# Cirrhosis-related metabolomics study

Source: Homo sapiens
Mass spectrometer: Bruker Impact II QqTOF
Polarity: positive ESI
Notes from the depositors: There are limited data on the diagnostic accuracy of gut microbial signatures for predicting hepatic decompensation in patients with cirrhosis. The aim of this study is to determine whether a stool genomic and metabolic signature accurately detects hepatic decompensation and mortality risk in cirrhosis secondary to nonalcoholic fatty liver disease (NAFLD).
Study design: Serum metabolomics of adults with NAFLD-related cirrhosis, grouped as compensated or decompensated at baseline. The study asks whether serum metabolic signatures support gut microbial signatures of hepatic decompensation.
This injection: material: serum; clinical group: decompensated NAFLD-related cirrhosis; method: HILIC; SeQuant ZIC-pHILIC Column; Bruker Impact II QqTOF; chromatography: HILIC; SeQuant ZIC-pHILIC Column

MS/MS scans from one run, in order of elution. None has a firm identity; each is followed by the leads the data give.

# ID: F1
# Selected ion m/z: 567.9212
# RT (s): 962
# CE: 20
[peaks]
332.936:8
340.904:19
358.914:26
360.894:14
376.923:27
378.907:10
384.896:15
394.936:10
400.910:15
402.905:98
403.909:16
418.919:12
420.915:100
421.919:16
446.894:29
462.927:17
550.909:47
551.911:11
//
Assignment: Reads as inorganic or metal-containing ion.

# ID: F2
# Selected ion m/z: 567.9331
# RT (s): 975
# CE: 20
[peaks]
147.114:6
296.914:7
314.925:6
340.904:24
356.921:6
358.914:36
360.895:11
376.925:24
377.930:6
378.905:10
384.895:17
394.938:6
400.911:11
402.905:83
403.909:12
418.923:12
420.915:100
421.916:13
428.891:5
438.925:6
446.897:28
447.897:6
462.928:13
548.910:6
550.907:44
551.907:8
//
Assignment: Reads as inorganic or metal-containing ion.

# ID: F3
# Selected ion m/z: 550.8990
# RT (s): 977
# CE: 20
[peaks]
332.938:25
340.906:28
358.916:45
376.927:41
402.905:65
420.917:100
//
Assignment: Reads as inorganic or metal-containing ion.

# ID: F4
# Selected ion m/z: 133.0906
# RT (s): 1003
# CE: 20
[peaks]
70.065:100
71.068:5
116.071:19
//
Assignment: No formula scored well. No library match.

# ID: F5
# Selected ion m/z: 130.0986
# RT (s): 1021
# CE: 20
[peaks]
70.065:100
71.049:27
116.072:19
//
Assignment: Ion formula C5H12N3O+; adduct and structure open. Possibly formed in the source.
Fragment ions: 70.065 C4H8N+ (CH4N2O lost); 71.049 C4H7O+ (CH5N3 lost)

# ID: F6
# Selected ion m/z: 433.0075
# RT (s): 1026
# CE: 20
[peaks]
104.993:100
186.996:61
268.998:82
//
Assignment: Reads as salt cluster ion (C10H15O10Na6+).

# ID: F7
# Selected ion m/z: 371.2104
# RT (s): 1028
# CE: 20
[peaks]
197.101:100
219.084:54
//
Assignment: Ion formula probably C12H28N8NaO4+. This ion alone may not settle the call.

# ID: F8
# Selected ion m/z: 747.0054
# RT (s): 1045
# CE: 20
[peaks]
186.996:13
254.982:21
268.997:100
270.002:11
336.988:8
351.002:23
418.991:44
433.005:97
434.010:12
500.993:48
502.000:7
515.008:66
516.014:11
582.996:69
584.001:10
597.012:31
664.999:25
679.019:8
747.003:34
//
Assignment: Ranked ion formulas (unconfirmed): C26H20O24P+ (score 0.27, explains 100%). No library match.

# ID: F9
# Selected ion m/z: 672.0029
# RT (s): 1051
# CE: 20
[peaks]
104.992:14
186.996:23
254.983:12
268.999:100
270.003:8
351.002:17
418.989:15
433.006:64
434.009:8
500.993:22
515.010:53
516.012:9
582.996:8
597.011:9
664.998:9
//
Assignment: Reads as multiply charged ion. This ion alone may not settle the call.

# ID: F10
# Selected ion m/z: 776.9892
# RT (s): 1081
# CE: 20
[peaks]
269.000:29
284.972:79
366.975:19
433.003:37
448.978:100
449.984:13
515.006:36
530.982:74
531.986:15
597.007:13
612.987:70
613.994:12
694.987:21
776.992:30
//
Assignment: Reads as salt cluster ion (C16H27O20PNa9+).

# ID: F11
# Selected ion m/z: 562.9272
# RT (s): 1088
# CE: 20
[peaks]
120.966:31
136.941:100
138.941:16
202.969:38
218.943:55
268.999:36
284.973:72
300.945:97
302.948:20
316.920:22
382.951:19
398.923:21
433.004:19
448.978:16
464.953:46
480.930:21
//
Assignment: Reads as inorganic or metal-containing ion.

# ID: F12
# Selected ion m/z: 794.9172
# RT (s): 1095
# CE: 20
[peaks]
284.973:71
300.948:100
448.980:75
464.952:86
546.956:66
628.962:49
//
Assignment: Reads as salt cluster ion (C15H25O20PNa7K2+).

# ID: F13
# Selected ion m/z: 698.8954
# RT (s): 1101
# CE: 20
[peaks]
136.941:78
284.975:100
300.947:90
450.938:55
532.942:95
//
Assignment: Reads as inorganic or metal-containing ion.

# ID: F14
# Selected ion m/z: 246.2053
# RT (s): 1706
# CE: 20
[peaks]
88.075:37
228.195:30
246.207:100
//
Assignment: Ion formula C13H28NO3+; adduct and structure open.
Candidates for C13H27NO3 [M+H]+, with the chance of each: N,N-bis(2-hydroxyethyl)nonanamide, CCCCCCCCC(=O)N(CCO)CCO: 12%; not listed: 88%
Fragment ions: 88.075 C4H10NO+; 228.195 C13H26NO2+ (H2O lost); 246.207 precursor

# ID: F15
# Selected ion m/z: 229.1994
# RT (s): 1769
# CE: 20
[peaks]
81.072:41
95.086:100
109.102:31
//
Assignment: Ion formula C13H26NO2+; adduct and structure open. What was isolated is the M+1 isotope of that ion.

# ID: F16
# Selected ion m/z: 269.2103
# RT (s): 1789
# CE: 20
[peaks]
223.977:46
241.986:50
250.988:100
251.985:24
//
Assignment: Reads as inorganic or metal-containing ion.
